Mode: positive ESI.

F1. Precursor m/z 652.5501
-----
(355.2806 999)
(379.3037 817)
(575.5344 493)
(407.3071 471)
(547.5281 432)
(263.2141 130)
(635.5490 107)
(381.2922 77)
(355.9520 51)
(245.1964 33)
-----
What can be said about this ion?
Ion formula C39H74NO6+; adduct and structure open. This scan alone may not settle the call. Observed at 3607 s.

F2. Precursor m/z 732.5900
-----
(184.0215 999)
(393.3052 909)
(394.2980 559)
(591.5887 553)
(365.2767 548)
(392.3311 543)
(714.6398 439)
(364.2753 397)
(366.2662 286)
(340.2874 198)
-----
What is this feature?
Tentative composition C41H83NO7P+. This scan alone may not settle the call. Observed at 3611 s.

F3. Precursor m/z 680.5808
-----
(662.5739 999) = C41H76NO5+
(663.4845 318)
(617.5474 317) = C40H73O4+
(635.6257 220)
(624.4664 170)
(599.6346 105)
(620.6345 97)
(661.7425 73)
(634.4965 64)
(644.8109 61)
-----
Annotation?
Tentative composition C41H78NO6+. Confidence 0.89. Observed at 3612 s.

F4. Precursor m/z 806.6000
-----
(184.0732 999) = C5H15NO4P+
(124.9998 65) = C2H6O4P+
(93.0700 59) = C7H9+
(95.0857 54) = C7H11+
(185.0769 53)
(91.0543 50) = C7H7+
(119.0855 46) = C9H11+
(121.1012 46) = C9H13+
(105.0699 41) = C8H9+
(107.0857 39)
-----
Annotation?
Tentative composition C47H85NO7P+. Confidence 0.87. Observed at 3612 s.

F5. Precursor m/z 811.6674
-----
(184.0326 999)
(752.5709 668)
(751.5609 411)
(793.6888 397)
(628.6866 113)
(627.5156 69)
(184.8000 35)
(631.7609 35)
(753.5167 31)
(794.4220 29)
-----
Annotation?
Tentative composition C45H93N2NaO6P+. This scan alone may not settle the call. Much of the strong signal is not assigned to this ion. Observed at 3615 s.

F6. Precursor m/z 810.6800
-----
(751.6072 999) = C45H83O8+
(792.7383 344)
(752.6116 193)
(627.6237 182)
(184.0596 72) = C8H10NO4+
(630.7017 62)
(669.7823 39)
(628.6517 34)
(648.6816 22)
-----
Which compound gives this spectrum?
Tentative composition C48H92NO8+. This scan alone may not settle the call. Confidence 0.82. Observed at 3616 s.

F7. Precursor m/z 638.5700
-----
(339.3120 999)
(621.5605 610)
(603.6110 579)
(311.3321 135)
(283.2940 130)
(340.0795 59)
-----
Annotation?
Reads as inorganic or metal-containing ion. Confidence 0.80. Observed at 3618 s.

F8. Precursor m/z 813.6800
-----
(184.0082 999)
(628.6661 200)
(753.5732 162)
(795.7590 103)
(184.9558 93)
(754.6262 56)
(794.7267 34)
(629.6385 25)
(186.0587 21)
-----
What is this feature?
Tentatively the lipid SM 42:2;O2 (C47H93N2O6P, [M+H]+). This ion alone may not settle the call. Confidence 0.59. Observed at 3621 s.

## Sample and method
Species: Mus musculus
Mass spectrometer: LTQ Orbitrap Velos
Sample metadata: method: lipidomics LC-MS/MS positive mode, LTQ Orbitrap Velos; time: 2 days; material: lung
Title: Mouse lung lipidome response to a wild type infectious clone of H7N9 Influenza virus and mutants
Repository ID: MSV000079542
